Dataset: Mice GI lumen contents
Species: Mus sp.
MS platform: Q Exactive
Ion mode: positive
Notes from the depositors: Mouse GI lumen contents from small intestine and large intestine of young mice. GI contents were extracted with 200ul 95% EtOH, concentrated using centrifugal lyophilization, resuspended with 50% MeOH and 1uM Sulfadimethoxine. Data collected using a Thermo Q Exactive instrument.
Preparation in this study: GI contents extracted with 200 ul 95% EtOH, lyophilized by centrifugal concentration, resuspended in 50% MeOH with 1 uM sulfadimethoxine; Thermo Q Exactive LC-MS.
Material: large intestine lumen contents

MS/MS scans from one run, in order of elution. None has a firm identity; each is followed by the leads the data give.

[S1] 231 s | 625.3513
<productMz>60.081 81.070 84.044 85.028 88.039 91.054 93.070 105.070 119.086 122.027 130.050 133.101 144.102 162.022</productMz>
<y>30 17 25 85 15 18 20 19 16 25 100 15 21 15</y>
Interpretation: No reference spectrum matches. Formula candidates: C32H53N2O8S+, score 0.10. Low-mass fragments fit 144.102 C7H14NO2+, 133.101 C10H13+, 130.050 C5H8NO3+, 119.086 C9H11+, 105.070 C8H9+, 93.070 C7H9+, 91.054 C7H7+, 88.039 C3H6NO2+, 85.028 C4H5O2+, 84.044 C4H6NO+, 81.070 C6H9+, 60.081 C3H10N+. Often a marker: 91.054 (benzyl or tropylium), 85.028 (the acylcarnitine marker), 84.044 (glutamate or glutamine fragment); isomers are possible.

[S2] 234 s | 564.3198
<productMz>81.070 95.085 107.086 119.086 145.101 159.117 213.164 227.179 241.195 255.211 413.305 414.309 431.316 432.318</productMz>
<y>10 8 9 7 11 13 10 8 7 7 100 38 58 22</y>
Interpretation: Ion C27H50NO9S+, likely [M+NH4]+ of C27H46O9S; structure open.

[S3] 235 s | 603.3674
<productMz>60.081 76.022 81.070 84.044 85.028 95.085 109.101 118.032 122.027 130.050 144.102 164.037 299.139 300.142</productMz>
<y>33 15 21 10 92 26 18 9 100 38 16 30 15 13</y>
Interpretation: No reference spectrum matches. Formula candidates: C30H55N2O8S+, score 0.61. Under C30H55N2O8S+: main product ions: 300.142 C18H22NOS+, 299.139 C17H19N2O3+, 164.037 C5H10NO3S+, 144.102 C7H14NO2+, 130.050 C5H8NO3+, 122.027 C3H8NO2S+, 118.032 C4H8NOS+, 109.101 C8H13+, 95.085 C7H11+, 85.028 C4H5O2+, 84.044 C4H6NO+, 81.070 C6H9+, 76.022 C2H6NS+, 60.081 C3H10N+.

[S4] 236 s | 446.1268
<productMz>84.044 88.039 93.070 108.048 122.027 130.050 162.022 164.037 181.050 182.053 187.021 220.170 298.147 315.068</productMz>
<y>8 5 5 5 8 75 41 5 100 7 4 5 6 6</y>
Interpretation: Tentative composition C22H24NO7S+. Confidence 0.57.
Assigned peaks: 315.068 C17H15O4S+; 187.021 C11H7OS+; 181.050 C9H9O4+; 164.037 C5H10NO3S+; 162.022 C5H8NO3S+; 130.050 C5H8NO3+; 122.027 C3H8NO2S+; 108.048 C3H10NOS+; 93.070 C7H9+; 88.039 C3H6NO2+; 84.044 C4H6NO+

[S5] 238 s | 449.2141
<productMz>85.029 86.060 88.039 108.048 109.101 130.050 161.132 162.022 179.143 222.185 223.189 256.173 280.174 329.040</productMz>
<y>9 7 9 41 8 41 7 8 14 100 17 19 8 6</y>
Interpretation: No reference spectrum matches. Formula candidates: C20H37N2O5S2+, score 0.09. Low-mass fragments fit 161.132 C12H17+, 130.050 C5H8NO3+, 109.101 C8H13+, 88.039 C3H6NO2+, 86.060 C4H8NO+, 85.029 C4H5O2+.

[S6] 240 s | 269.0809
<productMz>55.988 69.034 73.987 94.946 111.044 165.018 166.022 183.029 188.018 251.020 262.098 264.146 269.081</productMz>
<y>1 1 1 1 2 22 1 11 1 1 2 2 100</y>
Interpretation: Tentative composition C16H13O4+. Confidence 0.79.
Assigned peaks: 269.081 C16H13O4+ (precursor); 165.018 C8H5O4+; 111.044 C6H7O2+; 69.034 C4H5O+

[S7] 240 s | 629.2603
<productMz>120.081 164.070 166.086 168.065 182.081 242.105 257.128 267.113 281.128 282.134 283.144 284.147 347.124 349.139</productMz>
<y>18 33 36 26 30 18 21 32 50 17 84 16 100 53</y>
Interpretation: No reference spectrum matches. Formula candidates: C34H37N4O8+, score 0.10. Low-mass fragments fit 168.065 C8H10NO3+, 120.081 C8H10N+. Often a marker: 120.081 (phenylalanine immonium); isomers are possible.

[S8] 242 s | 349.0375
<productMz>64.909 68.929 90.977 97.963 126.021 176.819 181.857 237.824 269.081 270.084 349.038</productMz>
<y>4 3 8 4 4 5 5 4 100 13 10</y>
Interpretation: Tentative composition C16H13O7S+. Confidence 0.71.
Assigned peaks: 349.038 C16H13O7S+ (precursor); 269.081 C16H13O4+ (loss of SO3)

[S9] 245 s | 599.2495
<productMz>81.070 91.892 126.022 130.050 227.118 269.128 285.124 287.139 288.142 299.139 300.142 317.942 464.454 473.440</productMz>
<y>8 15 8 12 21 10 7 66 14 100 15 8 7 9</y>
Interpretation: Tentative composition C33H35N4O7+. Confidence 0.74.
Assigned peaks: 299.139 C17H19N2O3+; 287.139 C16H19N2O3+; 285.124 C16H17N2O3+; 269.128 C16H17N2O2+; 227.118 C14H15N2O+; 130.050 C5H8NO3+; 81.070 C6H9+

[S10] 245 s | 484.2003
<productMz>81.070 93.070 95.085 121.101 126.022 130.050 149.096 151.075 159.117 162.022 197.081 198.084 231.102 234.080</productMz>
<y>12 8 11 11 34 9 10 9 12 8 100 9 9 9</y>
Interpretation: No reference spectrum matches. No confident formula. Low-mass fragments fit 159.117 C12H15+, 149.096 C10H13O+, 130.050 C5H8NO3+, 121.101 C9H13+, 95.085 C7H11+, 93.070 C7H9+, 81.070 C6H9+.

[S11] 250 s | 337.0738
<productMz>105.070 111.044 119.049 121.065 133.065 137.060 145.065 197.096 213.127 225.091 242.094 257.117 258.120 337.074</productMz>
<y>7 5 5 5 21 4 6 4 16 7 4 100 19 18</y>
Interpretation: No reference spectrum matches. Formula candidates: C16H17O6S+, score 0.82. If right, neutral C16H16O6S, [M+H]+. Under C16H17O6S+: assigned ions: 257.117 C16H17O3+, 225.091 C15H13O2+, 213.127 C15H17O+, 145.065 C10H9O+, 137.060 C8H9O2+, 133.065 C9H9O+, 121.065 C8H9O+, 119.049 C8H7O+, 111.044 C6H7O2+, 105.070 C8H9+. Mass differences fit SO3 to 257.117.

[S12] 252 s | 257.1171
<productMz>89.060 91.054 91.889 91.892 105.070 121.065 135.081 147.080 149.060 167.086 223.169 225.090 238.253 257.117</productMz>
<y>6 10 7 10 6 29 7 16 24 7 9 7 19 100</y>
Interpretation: The ion is C16H17O3+.

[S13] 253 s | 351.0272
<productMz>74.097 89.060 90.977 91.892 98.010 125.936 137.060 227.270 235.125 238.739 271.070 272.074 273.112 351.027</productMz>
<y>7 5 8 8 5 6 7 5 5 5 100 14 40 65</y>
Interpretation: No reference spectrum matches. No confident formula. Mass differences fit SO3 to 271.070. Low-mass fragments fit 137.060 C8H9O2+, 89.060 C4H9O2+, 74.097 C4H12N+.

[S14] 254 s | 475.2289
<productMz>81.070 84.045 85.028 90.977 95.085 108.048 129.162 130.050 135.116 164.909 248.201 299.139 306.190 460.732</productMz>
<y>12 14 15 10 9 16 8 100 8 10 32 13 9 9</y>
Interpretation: Tentative composition C21H35N2O10+. Confidence 0.65.
Candidates for C21H34N2O10 [M+H]+, with the chance of each: O=C(O)CCC(NC(=O)CCCCCCCCCC(=O)NC(CCC(=O)O)C(=O)O)C(=O)O: 0.13; other: 0.87
Assigned peaks: 248.201 C16H26NO+; 135.116 C10H15+; 130.050 C5H8NO3+; 95.085 C7H11+; 85.028 C4H5O2+; 84.045 C4H6NO+; 81.070 C6H9+

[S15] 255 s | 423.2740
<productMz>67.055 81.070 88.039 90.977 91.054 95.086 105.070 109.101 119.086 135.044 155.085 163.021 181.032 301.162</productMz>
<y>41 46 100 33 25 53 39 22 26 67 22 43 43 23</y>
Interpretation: Tentative composition C24H39O6+. Confidence 0.55.
Assigned peaks: 155.085 C12H11+; 135.044 C8H7O2+; 119.086 C9H11+; 109.101 C8H13+; 105.070 C8H9+; 95.086 C7H11+; 91.054 C7H7+; 81.070 C6H9+; 67.055 C5H7+

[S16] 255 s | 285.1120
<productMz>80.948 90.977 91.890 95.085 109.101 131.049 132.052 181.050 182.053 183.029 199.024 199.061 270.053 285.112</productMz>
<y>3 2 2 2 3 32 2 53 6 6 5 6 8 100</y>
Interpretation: Tentative composition C17H17O4+. This scan alone may not settle the call. Confidence 0.69.
Candidates for C17H16O4 [M+H]+, with the chance of each: Flavokawain b, COc1cc(O)c(C(=O)C=Cc2ccccc2)c(OC)c1: 0.08; Alpinetin Methyl Ether, COc1cc(OC)c2c(c1)OC(c1ccccc1)CC2=O: 0.03; 2',4'-dihydroxy-3'-methyl-6'-methoxychalcone, COc1cc(O)c(C)c(O)c1C(=O)C=Cc1ccccc1: 0.03; other: 0.86
Assigned peaks: 285.112 C17H17O4+ (precursor); 181.050 C9H9O4+; 131.049 C9H7O+; 95.085 C7H11+

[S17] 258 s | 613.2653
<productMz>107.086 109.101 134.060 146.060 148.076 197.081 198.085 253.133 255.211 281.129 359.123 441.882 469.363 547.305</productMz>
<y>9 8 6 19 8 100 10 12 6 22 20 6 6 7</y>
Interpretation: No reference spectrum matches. Formula candidates: C34H37N4O7+, score 0.08. Low-mass fragments fit 109.101 C8H13+, 107.086 C8H11+.

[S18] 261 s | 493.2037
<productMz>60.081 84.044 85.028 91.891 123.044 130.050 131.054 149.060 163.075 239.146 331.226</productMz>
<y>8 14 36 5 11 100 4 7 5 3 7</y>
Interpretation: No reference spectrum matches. No confident formula. Low-mass fragments fit 130.050 C5H8NO3+, 123.044 C7H7O2+, 85.028 C4H5O2+, 84.044 C4H6NO+, 60.081 C3H10N+. Often a marker: 85.028 (the acylcarnitine marker); isomers are possible.

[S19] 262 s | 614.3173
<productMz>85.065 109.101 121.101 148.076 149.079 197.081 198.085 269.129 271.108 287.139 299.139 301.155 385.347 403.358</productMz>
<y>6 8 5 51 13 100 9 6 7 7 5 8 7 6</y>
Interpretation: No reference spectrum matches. No confident formula. Low-mass fragments fit 109.101 C8H13+, 85.065 C5H9O+.

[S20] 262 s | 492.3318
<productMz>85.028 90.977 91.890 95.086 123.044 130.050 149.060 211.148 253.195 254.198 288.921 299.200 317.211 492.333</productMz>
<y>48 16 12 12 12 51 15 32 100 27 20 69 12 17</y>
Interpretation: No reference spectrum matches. Formula candidates: C28H46NO6+, score 0.56. Under C28H46NO6+: fragments: 317.211 C20H29O3+, 299.200 C20H27O2+, 253.195 C19H25+, 211.148 C16H19+, 149.060 C9H9O2+, 130.050 C5H8NO3+, 123.044 C7H7O2+, 95.086 C7H11+, 85.028 C4H5O2+.

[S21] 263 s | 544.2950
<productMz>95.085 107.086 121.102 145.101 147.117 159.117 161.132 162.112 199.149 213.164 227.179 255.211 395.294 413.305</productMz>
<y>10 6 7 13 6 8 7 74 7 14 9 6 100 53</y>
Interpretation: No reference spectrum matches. No confident formula. Low-mass fragments fit 162.112 C7H16NO3+, 161.132 C12H17+, 159.117 C12H15+, 147.117 C11H15+, 145.101 C11H13+, 121.102 C9H13+, 107.086 C8H11+, 95.085 C7H11+.

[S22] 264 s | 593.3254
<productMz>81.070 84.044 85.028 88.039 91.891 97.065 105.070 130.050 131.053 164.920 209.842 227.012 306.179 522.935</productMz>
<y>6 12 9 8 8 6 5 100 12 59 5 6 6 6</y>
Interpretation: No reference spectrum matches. No confident formula. Low-mass fragments fit 130.050 C5H8NO3+, 105.070 C8H9+, 97.065 C6H9O+, 88.039 C3H6NO2+, 85.028 C4H5O2+, 84.044 C4H6NO+, 81.070 C6H9+.

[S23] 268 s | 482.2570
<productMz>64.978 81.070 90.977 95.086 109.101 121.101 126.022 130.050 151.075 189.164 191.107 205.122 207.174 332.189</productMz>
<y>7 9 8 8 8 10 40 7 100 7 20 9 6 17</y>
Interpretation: Ion C25H40NO6S+, likely [M+H]+ of C25H39NO6S; structure open. Confidence 0.85.
Candidates for C25H39NO6S [M+H]+, with the chance of each: CC(=CCCC1(C)CCc2cc(O)c(C)c(C)c2O1)CCCC(C)C(=O)NCCS(=O)(=O)O (in silico): 0.16; other: 0.84
Assigned peaks: 332.189 C16H30NO4S+; 207.174 C14H23O+; 205.122 C13H17O2+; 191.107 C12H15O2+; 189.164 C14H21+; 151.075 C9H11O2+; 130.050 C5H8NO3+; 126.022 C2H8NO3S+; 121.101 C9H13+; 109.101 C8H13+; 95.086 C7H11+; 81.070 C6H9+

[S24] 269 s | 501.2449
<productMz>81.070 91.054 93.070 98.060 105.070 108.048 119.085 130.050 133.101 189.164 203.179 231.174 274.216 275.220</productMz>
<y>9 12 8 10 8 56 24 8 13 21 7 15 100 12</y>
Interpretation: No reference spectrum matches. Formula candidates: C24H41N2O5S2+, score 0.32. Low-mass fragments fit 133.101 C10H13+, 130.050 C5H8NO3+, 119.085 C9H11+, 105.070 C8H9+, 98.060 C5H8NO+, 93.070 C7H9+, 91.054 C7H7+, 81.070 C6H9+.

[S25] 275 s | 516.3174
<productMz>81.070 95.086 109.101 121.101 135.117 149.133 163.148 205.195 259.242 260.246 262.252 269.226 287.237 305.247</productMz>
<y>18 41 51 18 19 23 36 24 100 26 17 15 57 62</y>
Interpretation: Tentative composition C26H46NO9+. Confidence 0.59.
Assigned peaks: 305.247 C20H33O2+; 287.237 C20H31O+; 269.226 C20H29+; 262.252 C18H32N+; 259.242 C19H31+; 205.195 C15H25+; 163.148 C12H19+; 149.133 C11H17+; 135.117 C10H15+; 121.101 C9H13+; 109.101 C8H13+; 95.086 C7H11+; 81.070 C6H9+

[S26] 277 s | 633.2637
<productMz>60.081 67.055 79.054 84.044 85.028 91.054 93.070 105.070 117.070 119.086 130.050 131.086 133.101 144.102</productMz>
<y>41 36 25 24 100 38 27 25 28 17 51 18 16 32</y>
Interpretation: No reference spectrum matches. No confident formula. Low-mass fragments fit 144.102 C7H14NO2+, 133.101 C10H13+, 131.086 C10H11+, 130.050 C5H8NO3+, 119.086 C9H11+, 117.070 C9H9+, 105.070 C8H9+, 93.070 C7H9+, 91.054 C7H7+, 85.028 C4H5O2+, 84.044 C4H6NO+, 79.054 C6H7+, 67.055 C5H7+, 60.081 C3H10N+. Often a marker: 91.054 (benzyl or tropylium), 85.028 (the acylcarnitine marker), 84.044 (glutamate or glutamine fragment); isomers are possible.

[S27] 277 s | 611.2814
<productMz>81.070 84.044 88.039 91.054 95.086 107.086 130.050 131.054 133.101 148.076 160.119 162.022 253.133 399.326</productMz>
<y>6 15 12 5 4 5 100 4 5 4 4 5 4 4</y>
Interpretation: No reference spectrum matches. Formula candidates: C29H43N2O12+, score 0.12. Low-mass fragments fit 130.050 C5H8NO3+, 88.039 C3H6NO2+, 84.044 C4H6NO+, 81.070 C6H9+. Often a marker: 84.044 (glutamate or glutamine fragment); isomers are possible.

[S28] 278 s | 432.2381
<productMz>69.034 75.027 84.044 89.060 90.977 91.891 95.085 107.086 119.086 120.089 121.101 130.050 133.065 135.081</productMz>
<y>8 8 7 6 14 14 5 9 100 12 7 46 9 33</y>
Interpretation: Tentative composition C24H34NO6+. Confidence 0.61.
Assigned peaks: 135.081 C9H11O+; 133.065 C9H9O+; 130.050 C5H8NO3+; 121.101 C9H13+; 119.086 C9H11+; 107.086 C8H11+; 95.085 C7H11+; 84.044 C4H6NO+; 69.034 C4H5O+

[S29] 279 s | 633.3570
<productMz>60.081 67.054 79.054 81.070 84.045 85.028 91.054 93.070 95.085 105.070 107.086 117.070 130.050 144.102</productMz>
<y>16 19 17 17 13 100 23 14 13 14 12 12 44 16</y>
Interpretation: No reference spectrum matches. Formula candidates: C34H53N2O7S+, score 0.37. Low-mass fragments fit 144.102 C7H14NO2+, 130.050 C5H8NO3+, 117.070 C9H9+, 107.086 C8H11+, 105.070 C8H9+, 95.085 C7H11+, 93.070 C7H9+, 91.054 C7H7+, 85.028 C4H5O2+, 84.045 C4H6NO+, 81.070 C6H9+, 79.054 C6H7+, 67.054 C5H7+, 60.081 C3H10N+. Often a marker: 91.054 (benzyl or tropylium), 85.028 (the acylcarnitine marker); isomers are possible.
